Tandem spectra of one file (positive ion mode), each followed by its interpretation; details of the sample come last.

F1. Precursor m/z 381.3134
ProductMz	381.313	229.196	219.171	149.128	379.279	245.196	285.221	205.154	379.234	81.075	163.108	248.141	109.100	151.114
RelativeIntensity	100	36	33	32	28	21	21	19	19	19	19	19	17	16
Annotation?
Ion formula probably C27H41O+. A better scan would help confirm this. Much of the strong signal is not assigned to this ion. tR 541 s.

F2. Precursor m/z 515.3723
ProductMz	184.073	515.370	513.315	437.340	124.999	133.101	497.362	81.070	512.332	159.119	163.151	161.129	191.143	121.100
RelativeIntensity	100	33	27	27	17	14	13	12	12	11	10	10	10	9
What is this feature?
Losses from the precursor: H2O to 497.362. Small ions: 81.070 C6H9+. tR 406 s.

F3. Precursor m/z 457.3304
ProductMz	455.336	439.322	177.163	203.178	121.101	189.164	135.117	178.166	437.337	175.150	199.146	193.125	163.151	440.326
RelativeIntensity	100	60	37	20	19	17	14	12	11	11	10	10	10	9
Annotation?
Ion formula probably C29H45O4+. Estimated probability 0.59. tR 516 s.
Assigned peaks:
  121.101 C9H13+
  135.117 C10H15+
  177.163 C13H21+
  189.164 C14H21+
  199.146 C15H19+
  203.178 C15H23+
  439.322 C29H43O3+ loss of H2O

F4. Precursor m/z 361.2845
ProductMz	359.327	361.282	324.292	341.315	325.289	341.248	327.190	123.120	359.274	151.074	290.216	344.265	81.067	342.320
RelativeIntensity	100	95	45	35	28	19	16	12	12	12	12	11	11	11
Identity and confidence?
Ion formula probably C22H37N2O2+. A better scan would help confirm this. Much of the strong signal is not assigned to this ion. tR 320 s.

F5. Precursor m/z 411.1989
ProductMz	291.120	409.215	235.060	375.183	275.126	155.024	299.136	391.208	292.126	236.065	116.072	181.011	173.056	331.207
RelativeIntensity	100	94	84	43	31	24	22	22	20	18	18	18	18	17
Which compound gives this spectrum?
Ion formula probably C21H31O8+. A better scan would help confirm this. tR 233 s.

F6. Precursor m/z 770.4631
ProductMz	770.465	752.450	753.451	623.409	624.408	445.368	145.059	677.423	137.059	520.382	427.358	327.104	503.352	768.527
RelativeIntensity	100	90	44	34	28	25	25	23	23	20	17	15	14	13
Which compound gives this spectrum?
Losses from the precursor: H2O to 752.450, C6H10O4 to 624.408. Small ions: 145.059 C5H9N2O3+. tR 499 s.

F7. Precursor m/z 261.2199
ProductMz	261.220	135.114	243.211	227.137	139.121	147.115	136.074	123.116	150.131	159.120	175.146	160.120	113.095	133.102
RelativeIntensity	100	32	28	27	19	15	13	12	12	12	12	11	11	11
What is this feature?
Ion formula probably C18H29O+. tR 380 s.

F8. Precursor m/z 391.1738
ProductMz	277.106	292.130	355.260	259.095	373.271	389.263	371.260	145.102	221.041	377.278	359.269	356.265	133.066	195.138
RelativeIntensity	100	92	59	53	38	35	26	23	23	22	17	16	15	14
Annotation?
No confident match or formula. tR 307 s.

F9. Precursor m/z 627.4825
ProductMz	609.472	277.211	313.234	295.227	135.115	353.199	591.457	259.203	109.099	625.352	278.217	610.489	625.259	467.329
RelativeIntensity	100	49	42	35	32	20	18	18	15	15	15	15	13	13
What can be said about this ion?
Ion formula probably C34H68NaO8+. A better scan would help confirm this. Estimated probability 0.71. tR 501 s.
Assigned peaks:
  277.211 C16H30NaO2+
  295.227 C18H31O3+
  467.329 C25H48NaO6+
  609.472 C34H66NaO7+ loss of H2O

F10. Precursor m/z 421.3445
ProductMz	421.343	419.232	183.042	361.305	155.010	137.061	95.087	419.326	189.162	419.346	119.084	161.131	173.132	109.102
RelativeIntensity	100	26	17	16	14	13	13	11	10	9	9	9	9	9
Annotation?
The ion is C30H45O+. A better scan would help confirm this. tR 540 s.

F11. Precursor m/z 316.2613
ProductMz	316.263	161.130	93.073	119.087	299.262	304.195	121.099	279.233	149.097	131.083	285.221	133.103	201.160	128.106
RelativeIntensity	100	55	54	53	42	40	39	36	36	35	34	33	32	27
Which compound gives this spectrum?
Ion formula probably C21H34NO+. A better scan would help confirm this. tR 528 s.

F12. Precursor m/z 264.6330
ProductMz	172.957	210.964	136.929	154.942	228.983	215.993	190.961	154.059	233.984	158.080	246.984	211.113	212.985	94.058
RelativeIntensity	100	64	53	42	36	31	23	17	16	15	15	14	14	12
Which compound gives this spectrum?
Likely inorganic or metal-containing ion. Estimated probability 0.80. tR 454 s.

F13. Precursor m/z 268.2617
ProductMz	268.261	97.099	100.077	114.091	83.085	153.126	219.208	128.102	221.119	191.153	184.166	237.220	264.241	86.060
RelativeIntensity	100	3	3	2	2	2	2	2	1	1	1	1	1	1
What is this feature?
Ion formula probably C17H34NO+. A better scan would help confirm this. tR 540 s.

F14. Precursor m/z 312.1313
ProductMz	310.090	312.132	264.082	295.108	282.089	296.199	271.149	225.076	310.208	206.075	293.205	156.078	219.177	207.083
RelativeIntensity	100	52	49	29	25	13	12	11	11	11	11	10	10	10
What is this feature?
Ion formula probably C17H18N3O3+. A better scan would help confirm this. tR 241 s.

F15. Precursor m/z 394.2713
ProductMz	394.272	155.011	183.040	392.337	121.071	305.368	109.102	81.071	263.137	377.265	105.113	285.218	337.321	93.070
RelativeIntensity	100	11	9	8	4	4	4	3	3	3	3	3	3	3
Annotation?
The ion is C24H37NNaO2+. Another ion of the same compound would help confirm this. tR 516 s.

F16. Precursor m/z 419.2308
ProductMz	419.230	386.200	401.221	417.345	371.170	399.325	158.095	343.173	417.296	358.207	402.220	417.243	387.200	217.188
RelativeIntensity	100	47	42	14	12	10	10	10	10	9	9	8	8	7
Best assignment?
Losses from the precursor: H2O to 401.221. tR 452 s.

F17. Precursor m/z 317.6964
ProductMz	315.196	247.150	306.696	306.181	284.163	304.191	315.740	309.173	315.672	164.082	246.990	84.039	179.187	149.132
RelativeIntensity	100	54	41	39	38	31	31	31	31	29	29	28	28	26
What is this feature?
Unknown. tR 487 s.

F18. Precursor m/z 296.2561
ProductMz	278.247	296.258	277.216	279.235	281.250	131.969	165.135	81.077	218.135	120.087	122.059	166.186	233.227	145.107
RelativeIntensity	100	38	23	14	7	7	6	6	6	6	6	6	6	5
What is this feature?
Ion formula probably C18H34NO2+. Estimated probability 0.86. tR 490 s.
Assigned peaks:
  122.059 C7H8NO+
  233.227 C17H29+ loss of CH5NO2
  278.247 C18H32NO+ loss of H2O
  296.258 C18H34NO2+ (precursor)

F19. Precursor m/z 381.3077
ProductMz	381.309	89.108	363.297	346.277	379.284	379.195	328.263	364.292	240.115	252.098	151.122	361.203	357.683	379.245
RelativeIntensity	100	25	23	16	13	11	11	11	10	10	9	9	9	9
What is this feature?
Ion formula probably C22H41N2O3+. A better scan would help confirm this. tR 277 s.

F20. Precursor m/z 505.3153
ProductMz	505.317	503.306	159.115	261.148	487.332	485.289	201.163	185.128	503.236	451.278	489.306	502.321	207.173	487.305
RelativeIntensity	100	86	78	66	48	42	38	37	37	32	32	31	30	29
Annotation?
Ion formula probably C29H45O7+. A better scan would help confirm this. tR 273 s.

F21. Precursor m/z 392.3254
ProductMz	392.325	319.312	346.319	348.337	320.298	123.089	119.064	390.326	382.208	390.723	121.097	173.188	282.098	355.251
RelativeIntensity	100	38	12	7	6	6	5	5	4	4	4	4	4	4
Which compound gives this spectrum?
Candidate ion formulas, none certain: C23H42N3O2+ 0.52. If right, neutral C23H41N3O2, [M+H]+. Assuming C23H42N3O2+: fragment formulas: 348.337 C22H42N3+, 346.319 C22H40N3+, 319.312 C21H39N2+, 173.188 C11H25O+, 121.097 C4H13N2O2+. Losses from the precursor: CO2 to 348.337, CH2O2 to 346.319. tR 401 s.

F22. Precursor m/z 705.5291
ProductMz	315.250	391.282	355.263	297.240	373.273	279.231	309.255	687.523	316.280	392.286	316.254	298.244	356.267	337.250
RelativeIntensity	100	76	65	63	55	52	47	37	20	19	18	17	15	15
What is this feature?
Losses from the precursor: H2O to 687.523. tR 383 s.

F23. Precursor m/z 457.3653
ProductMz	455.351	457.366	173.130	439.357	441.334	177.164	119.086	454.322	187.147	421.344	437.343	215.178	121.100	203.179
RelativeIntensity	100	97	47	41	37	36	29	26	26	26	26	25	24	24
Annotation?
The ion is C30H49O3+. Estimated probability 1.00. tR 482 s.
Assigned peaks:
  119.086 C9H11+
  121.100 C9H13+
  173.130 C13H17+
  177.164 C13H21+
  187.147 C14H19+
  203.179 C15H23+
  215.178 C16H23+
  421.344 C30H45O+ loss of 2 H2O
  439.357 C30H47O2+ loss of H2O
  441.334 C29H45O3+ loss of CH4
  457.366 C30H49O3+ (precursor)

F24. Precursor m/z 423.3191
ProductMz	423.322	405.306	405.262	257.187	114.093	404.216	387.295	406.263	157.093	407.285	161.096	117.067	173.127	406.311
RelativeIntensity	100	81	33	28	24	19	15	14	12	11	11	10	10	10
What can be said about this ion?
Losses from the precursor: H2O to 405.306, 2 H2O to 387.295. tR 339 s.

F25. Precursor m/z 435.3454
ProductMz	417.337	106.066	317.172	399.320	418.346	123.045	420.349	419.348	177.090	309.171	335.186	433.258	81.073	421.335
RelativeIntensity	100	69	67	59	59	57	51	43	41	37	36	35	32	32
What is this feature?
Ion formula probably C27H47O4+. Much of the strong signal is not assigned to this ion. tR 527 s.

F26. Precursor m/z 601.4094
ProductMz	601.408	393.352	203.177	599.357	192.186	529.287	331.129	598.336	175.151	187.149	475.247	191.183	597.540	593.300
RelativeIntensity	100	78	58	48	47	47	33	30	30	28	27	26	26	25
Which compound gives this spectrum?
Ion formula probably C36H57O7+. A better scan would help confirm this. Much of the strong signal is not assigned to this ion. tR 335 s.

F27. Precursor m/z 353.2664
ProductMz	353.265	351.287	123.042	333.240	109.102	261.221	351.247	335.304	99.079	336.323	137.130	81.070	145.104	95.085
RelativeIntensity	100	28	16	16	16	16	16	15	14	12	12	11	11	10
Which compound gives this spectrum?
Ion formula probably C21H37O4+. A better scan would help confirm this. tR 464 s.

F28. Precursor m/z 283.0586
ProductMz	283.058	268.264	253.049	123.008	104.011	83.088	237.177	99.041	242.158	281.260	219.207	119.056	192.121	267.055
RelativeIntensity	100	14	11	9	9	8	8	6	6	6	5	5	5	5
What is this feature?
Ion formula probably C16H11O5+. tR 401 s.

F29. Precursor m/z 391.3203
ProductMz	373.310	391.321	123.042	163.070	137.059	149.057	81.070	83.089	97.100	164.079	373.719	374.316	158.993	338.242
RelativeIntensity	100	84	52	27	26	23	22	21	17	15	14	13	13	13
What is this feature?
Ion formula probably C25H43O3+. Estimated probability 0.83. tR 561 s.
Assigned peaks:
  81.070 C6H9+
  97.100 C7H13+
  123.042 C7H7O2+
  137.059 C8H9O2+
  373.310 C25H41O2+ loss of H2O
  391.321 C25H43O3+ (precursor)

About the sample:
Organism or sample type: Mus musculus
Acquired on: maXis
Material: feces
Strain: C57Bl/6
Treatment: normal chow diet
Antibiotics: none
Extract: ethanol-water (9:1)
Time: 2 months
Method: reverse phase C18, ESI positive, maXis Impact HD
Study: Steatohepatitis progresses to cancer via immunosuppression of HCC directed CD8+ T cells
